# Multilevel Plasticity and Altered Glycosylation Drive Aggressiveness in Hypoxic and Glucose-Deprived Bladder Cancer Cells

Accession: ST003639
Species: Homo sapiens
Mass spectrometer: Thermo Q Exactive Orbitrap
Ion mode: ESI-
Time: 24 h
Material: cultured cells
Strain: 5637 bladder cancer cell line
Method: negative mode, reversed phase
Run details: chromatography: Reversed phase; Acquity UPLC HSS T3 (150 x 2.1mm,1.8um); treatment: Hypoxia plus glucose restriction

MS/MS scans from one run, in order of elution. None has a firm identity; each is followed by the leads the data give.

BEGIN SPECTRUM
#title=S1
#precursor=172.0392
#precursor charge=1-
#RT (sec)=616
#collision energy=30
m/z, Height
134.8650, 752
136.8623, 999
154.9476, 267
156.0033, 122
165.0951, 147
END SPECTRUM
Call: Likely inorganic or metal-containing ion.

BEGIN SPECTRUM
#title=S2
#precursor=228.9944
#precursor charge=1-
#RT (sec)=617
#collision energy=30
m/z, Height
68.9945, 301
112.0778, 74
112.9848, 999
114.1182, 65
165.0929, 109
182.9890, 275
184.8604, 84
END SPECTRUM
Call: Tentative composition C4H3F6O4-. This scan alone may not settle the call.

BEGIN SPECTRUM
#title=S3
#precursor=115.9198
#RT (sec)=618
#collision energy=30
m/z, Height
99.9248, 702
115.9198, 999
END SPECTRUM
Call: Likely inorganic or metal-containing ion.

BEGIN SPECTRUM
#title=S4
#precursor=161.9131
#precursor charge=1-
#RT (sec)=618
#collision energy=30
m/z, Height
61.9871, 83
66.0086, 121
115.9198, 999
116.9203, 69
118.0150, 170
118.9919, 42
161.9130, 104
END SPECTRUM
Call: Likely inorganic or metal-containing ion.

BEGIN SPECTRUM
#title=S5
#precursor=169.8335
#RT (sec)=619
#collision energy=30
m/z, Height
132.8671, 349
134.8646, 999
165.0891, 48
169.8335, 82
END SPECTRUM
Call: Likely inorganic or metal-containing ion. This scan alone may not settle the call.

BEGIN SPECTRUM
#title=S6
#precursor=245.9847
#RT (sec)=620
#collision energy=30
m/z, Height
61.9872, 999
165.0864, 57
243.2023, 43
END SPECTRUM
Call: Likely inorganic or metal-containing ion.

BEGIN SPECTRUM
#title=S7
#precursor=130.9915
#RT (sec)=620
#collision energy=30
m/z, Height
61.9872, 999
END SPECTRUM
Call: Likely inorganic or metal-containing ion. This scan alone may not settle the call.

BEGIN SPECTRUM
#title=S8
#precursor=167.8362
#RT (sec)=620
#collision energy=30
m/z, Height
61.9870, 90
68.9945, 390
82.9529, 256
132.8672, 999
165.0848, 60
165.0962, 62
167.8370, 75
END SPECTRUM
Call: Likely inorganic or metal-containing ion.

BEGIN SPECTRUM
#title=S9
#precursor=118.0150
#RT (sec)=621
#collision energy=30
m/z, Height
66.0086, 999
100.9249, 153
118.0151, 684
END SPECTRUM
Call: Tentative composition C3H4NO4-. This scan alone may not settle the call.

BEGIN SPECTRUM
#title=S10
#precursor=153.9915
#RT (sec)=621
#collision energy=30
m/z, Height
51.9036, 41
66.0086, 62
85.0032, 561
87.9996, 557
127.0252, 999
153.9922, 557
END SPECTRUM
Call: Tentative composition C3H5ClNO4-. This ion alone may not settle the call. Much of the strong signal is not assigned to this ion. The spectrum may be mixed.

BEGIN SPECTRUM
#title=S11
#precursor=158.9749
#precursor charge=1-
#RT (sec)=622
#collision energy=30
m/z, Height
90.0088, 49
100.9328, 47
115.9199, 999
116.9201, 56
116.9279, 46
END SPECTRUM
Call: Likely inorganic or metal-containing ion.

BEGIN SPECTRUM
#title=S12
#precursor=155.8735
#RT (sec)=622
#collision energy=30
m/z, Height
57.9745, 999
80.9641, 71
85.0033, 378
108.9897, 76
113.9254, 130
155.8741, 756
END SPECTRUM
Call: Likely inorganic or metal-containing ion. This scan alone may not settle the call.

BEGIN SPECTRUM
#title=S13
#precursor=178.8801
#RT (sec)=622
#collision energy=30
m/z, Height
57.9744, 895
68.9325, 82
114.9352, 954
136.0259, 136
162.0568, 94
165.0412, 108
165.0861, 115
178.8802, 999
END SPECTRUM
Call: Likely inorganic or metal-containing ion.

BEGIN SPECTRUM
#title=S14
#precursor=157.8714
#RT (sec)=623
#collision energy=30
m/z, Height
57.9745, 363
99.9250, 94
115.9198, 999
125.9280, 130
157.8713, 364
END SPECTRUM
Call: Likely inorganic or metal-containing ion.

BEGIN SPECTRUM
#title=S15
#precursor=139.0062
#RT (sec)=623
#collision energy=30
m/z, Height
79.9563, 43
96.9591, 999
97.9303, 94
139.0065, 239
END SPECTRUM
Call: Tentative composition C3H7O4S-. This scan alone may not settle the call.

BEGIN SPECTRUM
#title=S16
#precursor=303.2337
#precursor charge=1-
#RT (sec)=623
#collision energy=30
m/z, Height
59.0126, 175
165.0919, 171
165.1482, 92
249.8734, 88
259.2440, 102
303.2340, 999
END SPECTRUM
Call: Tentative composition C20H31O2-.

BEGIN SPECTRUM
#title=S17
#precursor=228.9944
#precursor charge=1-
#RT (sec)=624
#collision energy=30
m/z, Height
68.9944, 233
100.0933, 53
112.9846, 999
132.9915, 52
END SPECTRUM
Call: Tentative composition C4H3F6O4-.

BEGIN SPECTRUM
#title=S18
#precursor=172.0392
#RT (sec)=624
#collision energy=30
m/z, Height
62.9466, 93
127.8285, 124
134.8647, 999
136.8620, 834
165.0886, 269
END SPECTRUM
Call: Likely inorganic or metal-containing ion. This scan alone may not settle the call.

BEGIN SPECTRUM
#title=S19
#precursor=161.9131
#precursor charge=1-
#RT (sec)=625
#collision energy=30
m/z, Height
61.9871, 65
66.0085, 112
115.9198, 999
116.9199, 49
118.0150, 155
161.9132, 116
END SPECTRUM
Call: Likely inorganic or metal-containing ion.

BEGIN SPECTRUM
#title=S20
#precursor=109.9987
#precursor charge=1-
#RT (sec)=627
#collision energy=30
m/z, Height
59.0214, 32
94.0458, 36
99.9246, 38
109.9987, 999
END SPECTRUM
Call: Likely inorganic or metal-containing ion. This scan alone may not settle the call.

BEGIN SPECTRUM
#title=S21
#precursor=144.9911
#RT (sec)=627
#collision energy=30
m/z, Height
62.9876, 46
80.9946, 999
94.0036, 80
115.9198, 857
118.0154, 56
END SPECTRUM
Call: Tentative composition C3HF4O2-.

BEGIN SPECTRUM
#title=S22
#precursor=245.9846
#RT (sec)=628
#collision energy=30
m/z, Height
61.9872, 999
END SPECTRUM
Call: Likely inorganic or metal-containing ion.

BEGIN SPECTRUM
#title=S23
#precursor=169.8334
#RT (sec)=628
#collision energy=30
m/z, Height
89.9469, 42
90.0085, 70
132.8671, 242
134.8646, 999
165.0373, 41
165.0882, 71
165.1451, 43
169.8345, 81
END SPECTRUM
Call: Likely inorganic or metal-containing ion.

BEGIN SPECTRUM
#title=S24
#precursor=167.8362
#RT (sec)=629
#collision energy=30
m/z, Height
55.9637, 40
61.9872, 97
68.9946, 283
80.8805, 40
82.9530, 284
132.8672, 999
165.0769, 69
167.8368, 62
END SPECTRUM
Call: Likely inorganic or metal-containing ion.

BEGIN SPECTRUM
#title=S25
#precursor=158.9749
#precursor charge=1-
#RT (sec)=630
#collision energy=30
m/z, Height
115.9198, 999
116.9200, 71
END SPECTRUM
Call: Likely inorganic or metal-containing ion.

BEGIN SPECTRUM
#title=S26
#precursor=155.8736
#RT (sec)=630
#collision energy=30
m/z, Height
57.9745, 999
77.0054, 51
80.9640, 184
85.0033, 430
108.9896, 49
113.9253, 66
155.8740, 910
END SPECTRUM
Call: Likely inorganic or metal-containing ion. This scan alone may not settle the call.

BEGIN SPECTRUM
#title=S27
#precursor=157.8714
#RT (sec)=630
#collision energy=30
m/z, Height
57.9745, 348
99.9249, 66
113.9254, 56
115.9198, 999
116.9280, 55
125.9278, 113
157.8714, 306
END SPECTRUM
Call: Likely inorganic or metal-containing ion.

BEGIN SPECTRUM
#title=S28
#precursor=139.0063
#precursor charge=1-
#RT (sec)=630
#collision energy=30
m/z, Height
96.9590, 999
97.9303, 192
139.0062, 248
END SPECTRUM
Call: Tentative composition C3H7O4S-. This scan alone may not settle the call.

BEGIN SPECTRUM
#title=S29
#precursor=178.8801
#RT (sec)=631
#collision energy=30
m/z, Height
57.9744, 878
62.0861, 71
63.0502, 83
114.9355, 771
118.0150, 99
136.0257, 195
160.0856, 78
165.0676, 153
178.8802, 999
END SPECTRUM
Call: Likely inorganic or metal-containing ion.
